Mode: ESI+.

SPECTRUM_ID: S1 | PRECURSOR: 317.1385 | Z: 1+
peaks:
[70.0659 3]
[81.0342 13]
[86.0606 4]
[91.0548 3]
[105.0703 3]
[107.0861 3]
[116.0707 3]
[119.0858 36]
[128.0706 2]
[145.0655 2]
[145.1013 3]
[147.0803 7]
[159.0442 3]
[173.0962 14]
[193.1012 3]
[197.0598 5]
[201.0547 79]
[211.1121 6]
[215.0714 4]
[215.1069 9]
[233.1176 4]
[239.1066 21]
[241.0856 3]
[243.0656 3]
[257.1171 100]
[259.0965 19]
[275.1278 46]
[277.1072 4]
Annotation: Fragments with one fitting formula: 119.0858 C9H11+, 81.0342 C5H5O+. No confident formula. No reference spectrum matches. RT 189 s.

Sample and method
Organism: Penicillium sp.
Instrument: Q-Exactive Plus
Preparation in this study: Q-Exactive Plus, data-dependent MS2, positive mode.
Study design: Penicillium sp. was grown on potato dextrose broth that had been depleted by solid-phase extraction, over successive generations. The design probes how depleted medium affects metabolite production.
Medium: potato dextrose broth, SPE-depleted
Method: Q-Exactive Plus, ddMS2, positive mode
Dataset: Penicillium sp SPE DepletedMedia
Accession: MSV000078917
